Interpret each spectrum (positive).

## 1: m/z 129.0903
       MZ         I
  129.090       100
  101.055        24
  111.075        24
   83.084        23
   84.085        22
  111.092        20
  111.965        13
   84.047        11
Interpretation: Ion formula probably C7H13O2+. A better scan would help confirm this. Retention 4.2 min.

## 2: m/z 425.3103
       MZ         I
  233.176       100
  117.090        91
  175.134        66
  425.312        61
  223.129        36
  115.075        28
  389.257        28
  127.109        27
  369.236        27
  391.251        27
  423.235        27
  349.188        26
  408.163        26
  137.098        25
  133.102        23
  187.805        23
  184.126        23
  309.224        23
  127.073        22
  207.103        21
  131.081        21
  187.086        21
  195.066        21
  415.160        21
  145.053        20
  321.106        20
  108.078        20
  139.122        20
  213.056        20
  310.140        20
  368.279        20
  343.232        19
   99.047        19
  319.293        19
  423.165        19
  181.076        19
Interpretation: Tentatively PPG (7), CC(O)COC(C)COC(C)COC(C)COC(C)COC(C)COC(C)CO (C21H44O8, [M+H]+). Some main peaks are unassigned, so the spectrum may be mixed. Retention 4.4 min.

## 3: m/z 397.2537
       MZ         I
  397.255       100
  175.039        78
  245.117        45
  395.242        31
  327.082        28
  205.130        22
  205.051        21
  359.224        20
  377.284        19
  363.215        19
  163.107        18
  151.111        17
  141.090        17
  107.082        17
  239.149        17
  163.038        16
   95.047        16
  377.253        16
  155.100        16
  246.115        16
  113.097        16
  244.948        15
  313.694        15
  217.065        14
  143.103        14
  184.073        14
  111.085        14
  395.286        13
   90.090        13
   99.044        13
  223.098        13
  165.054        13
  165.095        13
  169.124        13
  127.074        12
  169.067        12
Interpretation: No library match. No confident formula. Low-mass fragments fit 163.107 C6H15N2O3+, 99.044 C5H7O2+. Retention 4.5 min.

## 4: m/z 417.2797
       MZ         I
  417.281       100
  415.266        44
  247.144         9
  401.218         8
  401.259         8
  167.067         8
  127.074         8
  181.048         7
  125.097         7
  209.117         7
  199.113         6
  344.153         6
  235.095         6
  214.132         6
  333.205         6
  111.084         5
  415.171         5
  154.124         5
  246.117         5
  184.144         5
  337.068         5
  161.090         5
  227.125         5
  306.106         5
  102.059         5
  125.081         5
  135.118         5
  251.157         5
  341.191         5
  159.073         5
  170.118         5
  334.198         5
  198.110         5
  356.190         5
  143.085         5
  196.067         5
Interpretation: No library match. No confident formula. Low-mass fragments fit 170.118 C9H16NO2+, 135.118 C10H15+, 125.097 C8H13O+. Retention 4.5 min.

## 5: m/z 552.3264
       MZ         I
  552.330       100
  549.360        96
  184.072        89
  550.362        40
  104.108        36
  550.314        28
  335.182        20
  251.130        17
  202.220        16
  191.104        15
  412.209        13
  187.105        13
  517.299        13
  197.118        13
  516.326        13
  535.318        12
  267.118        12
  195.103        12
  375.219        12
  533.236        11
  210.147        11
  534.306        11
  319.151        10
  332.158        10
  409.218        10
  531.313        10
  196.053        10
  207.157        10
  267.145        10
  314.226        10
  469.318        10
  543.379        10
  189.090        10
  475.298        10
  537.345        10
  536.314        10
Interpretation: Ion formula probably C26H51NO9P+. A better scan would help confirm this. Retention 4.6 min.

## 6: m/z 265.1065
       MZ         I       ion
  205.085       100 C12H13O3+ (C2H4O2 lost)
  173.059        55 C11H9O2+ (C3H8O3 lost)
  190.061        44
  265.106        34 precursor
  174.063        26
  217.085        25 C13H13O3+ (CH4O2 lost)
  206.089        18
  203.073        16
  235.096        16 C13H15O4+ (CH2O lost)
  145.062        16
  223.097        15 C12H15O4+ (C2H2O lost)
  145.097        11
  157.077        11
  193.053        10
  220.119        10
  218.095        10
  146.069         9
  247.244         9
  163.080         9
  247.175         9
  218.203         9
  262.210         9
  177.123         8
  229.165         8
  141.089         8
  183.059         8
  247.094         8
   81.036         8
  109.101         8 C8H13+ (C6H4O5 lost)
  175.033         8
  204.106         8
  194.107         8
  103.037         8
  121.060         8
  127.052         8
  194.988         8
Interpretation: Ion formula probably C14H17O5+. Retention 3.9 min.
Ranked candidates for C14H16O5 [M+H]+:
  19% COC(=O)C1=C(O)CCc2c1ccc(OC)c2OC
  5% methyl 2-[acetyloxy-(4-methoxyphenyl)methyl]prop-2-enoate, C=C(C(=O)OC)C(OC(C)=O)c1ccc(OC)cc1
  4% COC(=O)C1(c2ccc(OC)c(OC)c2)CC(=O)C1
  72% none of these

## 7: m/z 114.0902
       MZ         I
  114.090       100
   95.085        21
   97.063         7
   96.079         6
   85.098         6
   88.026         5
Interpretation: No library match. No confident formula. Neutral losses: NH3 to 97.063, H2O to 96.079. Retention 4.1 min.

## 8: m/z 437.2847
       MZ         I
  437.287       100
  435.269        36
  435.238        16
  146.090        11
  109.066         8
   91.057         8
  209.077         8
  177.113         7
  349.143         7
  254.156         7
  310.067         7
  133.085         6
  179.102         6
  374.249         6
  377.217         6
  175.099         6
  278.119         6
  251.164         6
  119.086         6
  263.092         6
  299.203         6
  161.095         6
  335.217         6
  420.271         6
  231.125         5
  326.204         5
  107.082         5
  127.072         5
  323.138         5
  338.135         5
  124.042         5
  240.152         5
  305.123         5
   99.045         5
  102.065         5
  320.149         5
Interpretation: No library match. No confident formula. Low-mass fragments fit 119.086 C9H11+, 99.045 C5H7O2+. Retention 4.2 min.

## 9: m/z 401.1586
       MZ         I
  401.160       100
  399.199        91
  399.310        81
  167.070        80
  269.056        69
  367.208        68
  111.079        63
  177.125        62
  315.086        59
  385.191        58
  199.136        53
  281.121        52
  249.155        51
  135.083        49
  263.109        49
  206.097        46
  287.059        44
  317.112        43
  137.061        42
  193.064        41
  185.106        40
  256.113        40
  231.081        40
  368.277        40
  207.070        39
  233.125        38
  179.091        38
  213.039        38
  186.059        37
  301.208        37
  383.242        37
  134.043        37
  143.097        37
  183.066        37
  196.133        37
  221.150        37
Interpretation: Ion formula probably C22H25O7+. A better scan would help confirm this. Some main peaks are unassigned, so the spectrum may be mixed. Retention 4.0 min.

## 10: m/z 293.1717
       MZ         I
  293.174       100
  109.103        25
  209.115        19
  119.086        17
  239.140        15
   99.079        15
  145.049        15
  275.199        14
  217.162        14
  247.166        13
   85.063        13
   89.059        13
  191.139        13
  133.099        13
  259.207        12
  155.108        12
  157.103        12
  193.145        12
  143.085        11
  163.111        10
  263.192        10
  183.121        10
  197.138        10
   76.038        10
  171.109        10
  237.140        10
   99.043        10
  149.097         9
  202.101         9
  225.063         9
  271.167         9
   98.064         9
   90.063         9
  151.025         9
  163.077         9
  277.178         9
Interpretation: Ion formula probably C15H26NaO4+. A better scan would help confirm this. Retention 4.1 min.

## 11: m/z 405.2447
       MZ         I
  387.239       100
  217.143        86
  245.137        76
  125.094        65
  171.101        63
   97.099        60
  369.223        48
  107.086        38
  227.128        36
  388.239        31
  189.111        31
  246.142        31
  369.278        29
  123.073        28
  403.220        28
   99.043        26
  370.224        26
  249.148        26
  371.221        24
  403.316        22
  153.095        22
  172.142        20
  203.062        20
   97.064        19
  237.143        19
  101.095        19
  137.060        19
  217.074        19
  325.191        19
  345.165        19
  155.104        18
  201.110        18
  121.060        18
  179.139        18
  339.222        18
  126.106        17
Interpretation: Ion formula probably C21H35F2O5+. A better scan would help confirm this. Retention 4.4 min.

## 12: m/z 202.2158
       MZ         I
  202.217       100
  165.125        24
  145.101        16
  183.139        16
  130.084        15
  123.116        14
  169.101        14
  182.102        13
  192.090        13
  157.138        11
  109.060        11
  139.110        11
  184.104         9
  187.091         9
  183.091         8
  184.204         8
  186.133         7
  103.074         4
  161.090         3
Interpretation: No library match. No confident formula. Retention 4.5 min.

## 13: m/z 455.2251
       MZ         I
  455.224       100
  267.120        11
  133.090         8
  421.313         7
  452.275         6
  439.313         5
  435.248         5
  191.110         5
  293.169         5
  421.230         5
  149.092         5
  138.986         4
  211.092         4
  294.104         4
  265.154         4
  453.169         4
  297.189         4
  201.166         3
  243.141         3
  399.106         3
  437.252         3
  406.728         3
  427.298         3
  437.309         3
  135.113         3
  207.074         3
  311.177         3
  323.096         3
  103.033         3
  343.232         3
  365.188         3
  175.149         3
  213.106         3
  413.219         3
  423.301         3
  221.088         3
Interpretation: Ion formula C21H36NaO9+; adduct and structure open. Another ion of the same compound would help confirm this. Retention 4.6 min.

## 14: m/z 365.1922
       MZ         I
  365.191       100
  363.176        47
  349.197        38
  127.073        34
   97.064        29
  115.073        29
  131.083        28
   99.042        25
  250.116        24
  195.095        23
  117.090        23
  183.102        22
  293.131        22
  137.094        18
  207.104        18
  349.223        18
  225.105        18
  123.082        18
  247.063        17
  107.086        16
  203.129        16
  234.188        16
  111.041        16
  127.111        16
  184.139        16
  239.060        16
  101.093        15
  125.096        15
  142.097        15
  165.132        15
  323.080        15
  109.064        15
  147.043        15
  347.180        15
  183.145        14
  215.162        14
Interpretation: Ion formula probably C18H30NaO6+. Another ion of the same compound would help confirm this. Retention 4.0 min.

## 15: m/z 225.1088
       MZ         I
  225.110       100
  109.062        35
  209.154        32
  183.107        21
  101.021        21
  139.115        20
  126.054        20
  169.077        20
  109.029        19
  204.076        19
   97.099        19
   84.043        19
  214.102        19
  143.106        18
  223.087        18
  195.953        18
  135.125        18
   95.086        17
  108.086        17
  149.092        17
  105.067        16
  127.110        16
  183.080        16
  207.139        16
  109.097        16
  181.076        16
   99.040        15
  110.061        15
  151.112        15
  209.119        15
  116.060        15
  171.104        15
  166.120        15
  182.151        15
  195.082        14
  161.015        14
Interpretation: Ion formula probably C10H18NaO4+. Another ion of the same compound would help confirm this. Some main peaks are unassigned, so the spectrum may be mixed. Retention 4.2 min.

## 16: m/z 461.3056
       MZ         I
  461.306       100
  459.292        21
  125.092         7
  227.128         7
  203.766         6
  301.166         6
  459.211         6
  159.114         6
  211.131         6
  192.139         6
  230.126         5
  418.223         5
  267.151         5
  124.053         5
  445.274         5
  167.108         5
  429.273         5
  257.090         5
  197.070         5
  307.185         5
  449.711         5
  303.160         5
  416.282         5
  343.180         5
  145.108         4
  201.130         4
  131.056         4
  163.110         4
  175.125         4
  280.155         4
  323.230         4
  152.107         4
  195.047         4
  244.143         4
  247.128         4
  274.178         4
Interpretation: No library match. No confident formula. Neutral losses: CH3NO to 416.282. Retention 4.5 min.

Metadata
Listed for the study as a whole: Homo sapiens, environmental samples
Instrument: maXis
Preparation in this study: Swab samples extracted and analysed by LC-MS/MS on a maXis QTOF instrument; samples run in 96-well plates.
Material: house wall surface
Title: Amazon skin and environmental samples
